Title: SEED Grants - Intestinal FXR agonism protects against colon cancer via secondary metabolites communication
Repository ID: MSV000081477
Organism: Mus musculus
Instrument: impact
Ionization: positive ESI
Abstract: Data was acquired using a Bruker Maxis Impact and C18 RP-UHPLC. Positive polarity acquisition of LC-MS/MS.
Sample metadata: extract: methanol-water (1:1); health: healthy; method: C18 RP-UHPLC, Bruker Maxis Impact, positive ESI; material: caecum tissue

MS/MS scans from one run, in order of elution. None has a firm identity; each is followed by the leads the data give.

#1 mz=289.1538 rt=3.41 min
116.110/763; 130.064/9999 = C9H8N+; 131.068/1102; 144.080/1649 = C10H10N+; 155.061/955 = C10H7N2+
156.065/787 = C7H10NO3+; 157.078/864; 168.076/656; 169.077/4348 = C11H9N2+; 170.081/670
174.077/673; 183.093/1163; 184.096/887 = C9H14NO3+; 186.126/4956; 187.128/504
225.139/1210 = C15H17N2+; 243.146/1121; 271.149/1864
Interpretation: Ion C16H21N2O3+, likely [M+H]+ of C16H20N2O3; structure open. This scan alone may not settle the call. Confidence 0.85.
Chance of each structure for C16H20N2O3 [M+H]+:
2-[(2-indol-1-ylacetyl)amino]-4-methylpentanoic acid, CC(C)CC(NC(=O)Cn1ccc2ccccc21)C(=O)O (13%)
Indole-3-acetyl-L-leucine, CC(C)CC(NC(=O)Cc1c[nH]c2ccccc12)C(=O)O (4%)
2-(3-indol-1-ylpropanoylamino)-3-methylbutanoic acid, CC(C)C(NC(=O)CCn1ccc2ccccc21)C(=O)O (3%)
N-(2-methylbutanoyl)-tryptophan, CCC(C)C(=O)NC(Cc1c[nH]c2ccccc12)C(=O)O (3%)
something else (77%)

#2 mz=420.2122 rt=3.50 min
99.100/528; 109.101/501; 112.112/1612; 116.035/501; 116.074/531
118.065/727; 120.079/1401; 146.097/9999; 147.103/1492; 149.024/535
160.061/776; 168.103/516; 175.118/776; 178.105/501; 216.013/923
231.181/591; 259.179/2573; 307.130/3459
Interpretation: By mass alone: 160.061 C6H10NO4+, 146.097 C10H12N+, 118.065 C8H8N+, 112.112 C7H14N+, 109.101 C8H13+. Formula: undetermined. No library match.

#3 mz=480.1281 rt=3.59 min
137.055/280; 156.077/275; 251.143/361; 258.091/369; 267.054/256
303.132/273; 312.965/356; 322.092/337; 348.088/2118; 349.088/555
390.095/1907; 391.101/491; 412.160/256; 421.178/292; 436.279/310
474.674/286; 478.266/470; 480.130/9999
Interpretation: Tentative composition C25H22NO9+. This scan alone may not settle the call.

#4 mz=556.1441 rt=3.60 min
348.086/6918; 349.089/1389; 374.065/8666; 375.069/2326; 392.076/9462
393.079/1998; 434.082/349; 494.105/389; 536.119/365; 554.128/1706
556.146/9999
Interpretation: Ranked ion formulas (unconfirmed): C19H30N3O14S+ (score 0.18, explains 93%). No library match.

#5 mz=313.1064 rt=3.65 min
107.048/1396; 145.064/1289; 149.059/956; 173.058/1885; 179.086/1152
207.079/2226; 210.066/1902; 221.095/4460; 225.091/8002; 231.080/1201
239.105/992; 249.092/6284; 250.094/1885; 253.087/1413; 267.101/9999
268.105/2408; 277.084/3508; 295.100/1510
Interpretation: Tentative composition C18H17O5+. This scan alone may not settle the call.

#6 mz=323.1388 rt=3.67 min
103.054/1067 = C8H7+; 103.070/502; 110.045/518; 119.085/494 = C9H11+; 130.067/2863
132.081/5746 = C9H10N+; 133.082/874; 159.092/534 = C10H11N2+; 169.073/1163 = C8H11NO3+•; 174.077/494
179.087/506; 203.105/672; 220.111/9999 = C16H14N+; 221.113/1676; 259.123/1716 = C18H15N2+
260.124/684; 290.149/573; 305.123/1561
Interpretation: Ion C19H19N2O3+, likely [M+H]+ of C19H18N2O3; structure open. This scan alone may not settle the call. Confidence 0.74.

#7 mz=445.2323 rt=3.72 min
90.068/806; 100.074/873; 110.071/812; 113.060/724 = C6H9O2+; 128.071/1273 = C6H10NO2+
137.060/9281 = C8H9O2+; 167.070/690 = C9H11O3+; 173.121/860; 219.074/792; 241.084/853
242.194/873; 250.143/9999 = C14H20NO3+; 253.106/724 = C13H17O5+; 267.168/4719; 268.170/1529
297.116/840; 313.121/819 = C22H17O2+; 358.125/826
Interpretation: Ion C24H33N2O6+, likely [M+H]+ of C24H32N2O6; structure open. Confidence 0.76.
Chance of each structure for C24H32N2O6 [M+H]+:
JBIR-94, COc1cc(CCC(=O)NCCCCNC(=O)CCc2ccc(O)c(OC)c2)ccc1O (40%)
something else (60%)

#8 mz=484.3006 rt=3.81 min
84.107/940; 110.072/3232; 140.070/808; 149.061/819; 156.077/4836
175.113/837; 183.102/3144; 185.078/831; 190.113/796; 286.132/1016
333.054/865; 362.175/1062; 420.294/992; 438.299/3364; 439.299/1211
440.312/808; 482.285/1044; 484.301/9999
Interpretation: Mass differences fit CO2 to 440.312. Formula: undetermined. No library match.

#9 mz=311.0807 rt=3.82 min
92.050/776 = C6H6N+; 108.045/3347 = C6H6NO+; 127.048/477; 141.053/726; 154.061/1258 = C6H8N3O2+
155.069/527 = C8H11O3+; 156.011/2739 = C6H6NO2S+; 156.077/9999 = C6H10N3O2+; 157.048/331; 157.080/920
173.058/1398 = C9H7N3O+•; 218.021/1335; 230.080/689; 245.103/1555 = C12H13N4O2+; 311.080/2025 = C12H15N4O4S+ (precursor)
Interpretation: [M+H]+ of C12H14N4O4S, probably Sulfadimethoxine, COc1cc(NS(=O)(=O)c2ccc(N)cc2)nc(OC)n1. Confidence 0.79.
Chance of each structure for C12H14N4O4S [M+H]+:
Sulfadimethoxine, COc1cc(NS(=O)(=O)c2ccc(N)cc2)nc(OC)n1 (79%)
sulphamoprine, COc1cc(OC)nc(NS(=O)(=O)c2ccc(N)cc2)n1 (9%)
Sulfadoxine, COc1ncnc(NS(=O)(=O)c2ccc(N)cc2)c1OC (5%)
something else (7%)

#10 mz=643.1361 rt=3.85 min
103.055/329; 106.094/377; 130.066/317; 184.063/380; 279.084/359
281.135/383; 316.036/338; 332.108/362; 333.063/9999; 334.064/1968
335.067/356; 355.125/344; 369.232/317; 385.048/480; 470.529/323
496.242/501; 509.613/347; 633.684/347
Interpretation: Tentative composition C24H28N8NaO8S2+. This scan alone may not settle the call. Confidence 0.78.

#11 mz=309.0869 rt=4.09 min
180.081/915 = C13H10N+; 192.069/302; 205.075/1494 = C14H9N2+; 206.083/3257 = C14H10N2+•; 207.088/1869
217.076/857 = C15H9N2+; 232.067/442; 233.067/320; 234.077/439; 235.084/1233
263.081/9999 = C16H11N2O2+; 264.085/3112; 281.091/627 = C16H13N2O3+; 291.073/354; 309.088/327 = C17H13N2O4+ (precursor)
Interpretation: [M+H]+ of C17H12N2O4, probably Flazin, O=C(O)c1cc2c([nH]c3ccccc32)c(-c2ccc(CO)o2)n1. Confidence 0.80.
Chance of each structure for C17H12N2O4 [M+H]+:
Flazin, O=C(O)c1cc2c([nH]c3ccccc32)c(-c2ccc(CO)o2)n1 (80%)
something else (20%)

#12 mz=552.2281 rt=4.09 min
109.065/334; 129.101/325; 196.113/890 = C14H14N+; 197.118/9999 = C11H17O3+; 198.121/1366
247.074/370; 262.055/528 = C9H12NO8+; 263.059/4882; 264.061/510; 335.076/372
Interpretation: Tentative composition C23H38NO14+. This scan alone may not settle the call. Confidence 0.79.

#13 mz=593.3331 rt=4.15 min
343.165/9701 = C19H23N2O4+; 344.172/9999 = C19H24N2O4+•; 345.175/2051; 467.241/466; 468.249/1904 = C26H34N3O5+
469.255/1291 = C26H35N3O5+•; 591.320/937; 593.332/2259 = C33H45N4O6+ (precursor)
Interpretation: Ion C33H45N4O6+, likely [M+H]+ of C33H44N4O6; structure open. Confidence 0.88.
Chance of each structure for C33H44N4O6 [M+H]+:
CCC1=C(C)C(=O)NC1CC1=NC(=Cc2[nH]c(CC3NC(=O)C(CC)C3C)c(C)c2CCC(=O)O)C(CCC(=O)O)=C1C (in silico) (12%)
CCC=C(C)C(Cc1[nH]c(C=C2N=C(CC3NC(=O)C(C)=C3CC)C(C)=C2CCC(=O)O)c(CCC(=O)O)c1C)NC=O (4%)
something else (84%)

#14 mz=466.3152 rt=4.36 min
139.048/528; 147.117/506 = C11H15+; 159.118/842; 161.132/606 = C12H17+; 163.111/398
182.096/839 = C13H12N+; 183.102/9999 = C10H15O3+; 184.106/821; 199.148/531 = C15H19+; 209.132/438 = C16H17+
213.165/754; 237.165/472; 309.253/395; 319.242/838 = C24H31+; 337.252/1667 = C24H33O+
338.256/747; 355.262/661 = C24H35O2+; 412.285/1169 = C26H38NO3+
Interpretation: Likely glycohyocholic acid, CC(CCC(=O)NCC(=O)O)C1CCC2C3C(O)C(O)C4CC(O)CCC4(C)C3CCC12C or a close isomer (C26H43NO6, [M+H]+). Confidence 0.77.
Chance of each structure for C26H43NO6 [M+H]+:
glycohyocholic acid, CC(CCC(=O)NCC(=O)O)C1CCC2C3C(O)C(O)C4CC(O)CCC4(C)C3CCC12C (17%)
CC(CCC(=O)NCC(=O)O)C1CCC2C3(O)CCC4CC(O)CCC4(C)C3CC(O)C12C (4%)
something else (79%)

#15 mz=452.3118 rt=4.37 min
93.071/355; 110.072/3803 = C5H8N3+; 111.070/511; 112.085/553; 139.052/308
156.075/4336; 157.081/211; 278.212/277 = C17H28NO2+; 285.171/317; 303.038/228
366.236/320; 377.297/224; 406.306/4770 = C23H40N3O3+; 406.357/315; 407.305/908
408.334/363; 432.330/266; 452.312/9999 = C24H42N3O5+ (precursor)
Interpretation: Ion C24H42N3O5+, likely [M+H]+ of C24H41N3O5; structure open. This scan alone may not settle the call. Confidence 0.76.

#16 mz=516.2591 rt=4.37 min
183.103/323; 196.108/321; 197.118/1867; 210.092/428; 210.127/1222 = C15H16N+
211.097/3969 = C11H15O4+; 211.133/9999 = C12H19O3+; 212.101/615; 212.139/989; 516.262/679 = C28H38NO8+ (precursor)
Interpretation: Tentative composition C28H38NO8+. This scan alone may not settle the call. Confidence 0.74.

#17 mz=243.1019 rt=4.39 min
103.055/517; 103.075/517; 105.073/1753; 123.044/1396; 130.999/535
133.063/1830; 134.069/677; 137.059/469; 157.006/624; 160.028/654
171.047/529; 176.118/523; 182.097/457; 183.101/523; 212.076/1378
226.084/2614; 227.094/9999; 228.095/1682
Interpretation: Tentative composition C15H15O3+. This scan alone may not settle the call. Some main peaks are unassigned, so the spectrum may be mixed.

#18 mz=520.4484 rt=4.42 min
145.101/1324 = C11H13+; 161.133/1034 = C12H17+; 173.132/1288 = C13H17+; 187.148/975 = C14H19+; 189.128/1146
197.120/1942 = C14H15N+•; 201.162/1045; 211.135/5673 = C15H17N+•; 212.138/2832; 396.329/1330
413.351/1004; 414.338/2859; 431.360/1206; 432.348/1893 = C27H46NO3+; 485.413/1235
503.419/3444 = C31H55N2O3+; 504.423/2156; 520.448/9999 = C31H58N3O3+ (precursor)
Interpretation: Ion C31H58N3O3+, likely [M+H]+ of C31H57N3O3; structure open. This scan alone may not settle the call. Confidence 0.72.

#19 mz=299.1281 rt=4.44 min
91.052/688; 105.067/1128; 107.049/8573 = C7H7O+; 108.051/765; 133.065/9999 = C9H9O+
133.097/906; 134.066/1079; 145.065/4467 = C10H9O+; 159.079/906; 161.058/1030
182.095/694; 217.100/927 = C17H13+; 235.106/1166; 245.097/1849 = C18H13O+; 246.096/716
248.079/1101; 255.068/721; 259.077/688
Interpretation: Ion formula C18H19O4+; adduct and structure open. This scan alone may not settle the call. Confidence 0.98.
Chance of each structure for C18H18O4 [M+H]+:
Enterolactone, O=C1OCC(Cc2cccc(O)c2)C1Cc1cccc(O)c1 (25%)
3,4-bis[(4-hydroxyphenyl)methyl]oxolan-2-one, O=C1OCC(Cc2ccc(O)cc2)C1Cc1ccc(O)cc1 (4%)
something else (71%)

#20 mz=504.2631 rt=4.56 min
133.103/1445; 145.098/937; 159.117/1753 = C12H15+; 161.131/1166; 171.114/1037
175.148/944 = C13H19+; 187.147/793 = C14H19+; 197.118/3012 = C11H17O3+; 217.160/770; 229.160/1003
241.159/688 = C17H21O+; 277.200/851 = C14H29O5+; 335.251/1228; 353.249/3178; 371.260/9999 = C21H39O3S+
372.258/2737; 387.272/847; 502.322/933
Interpretation: Ion formula C24H42NO8S+; adduct and structure open. Likely class: Steroids and steroid derivatives. This scan alone may not settle the call. Confidence 0.97.
Chance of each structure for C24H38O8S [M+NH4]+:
CC(CCC(=O)O)C1CCC2C3C(OS(=O)(=O)O)CC4CC(=O)CCC4(C)C3CC(O)C12C (13%)
something else (87%)

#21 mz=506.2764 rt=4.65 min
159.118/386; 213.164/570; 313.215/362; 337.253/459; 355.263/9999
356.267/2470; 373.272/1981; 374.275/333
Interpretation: Ion formula C24H44NO8S+; adduct and structure open. This scan alone may not settle the call.

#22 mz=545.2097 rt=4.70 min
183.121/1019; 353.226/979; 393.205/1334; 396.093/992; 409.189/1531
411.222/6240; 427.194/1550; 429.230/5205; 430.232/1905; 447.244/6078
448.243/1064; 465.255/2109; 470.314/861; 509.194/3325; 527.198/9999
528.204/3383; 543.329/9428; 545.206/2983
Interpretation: Mass differences fit H2O to 527.198. Formula: undetermined. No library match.

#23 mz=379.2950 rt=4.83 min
129.070/2258 = C10H9+; 147.081/4218 = C10H11O+; 151.076/2937; 161.095/2472; 163.075/4221 = C10H11O2+
171.116/2776; 175.074/3838 = C11H11O2+; 175.111/2771 = C12H15O+; 185.095/2658 = C13H13O+; 199.110/1930
203.106/2314 = C13H15O2+; 227.181/2719; 245.189/3918 = C17H25O+; 255.174/1983; 273.184/3586
344.258/9999 = C22H34NO2+; 345.262/2029; 361.284/8163 = C22H37N2O2+
Interpretation: Tentative composition C22H39N2O3+. Confidence 0.54.

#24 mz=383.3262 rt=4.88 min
95.087/718; 107.085/686 = C8H11+; 109.102/626 = C8H13+; 119.085/1706 = C9H11+; 136.114/626
137.132/605 = C10H17+; 157.099/653; 163.150/1042; 173.125/669; 175.156/751
210.147/648; 212.135/610; 258.224/1037; 261.136/610; 348.290/9999 = C22H38NO2+
349.290/1009; 365.317/3239 = C22H41N2O2+; 381.252/653
Interpretation: Tentative composition C22H43N2O3+. Confidence 0.80.

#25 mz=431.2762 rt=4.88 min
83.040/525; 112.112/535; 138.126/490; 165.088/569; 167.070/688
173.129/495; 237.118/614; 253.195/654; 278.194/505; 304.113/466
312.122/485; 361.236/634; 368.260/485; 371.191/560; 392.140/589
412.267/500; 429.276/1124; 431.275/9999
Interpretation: Tentative composition C24H40NaO5+. This scan alone may not settle the call.
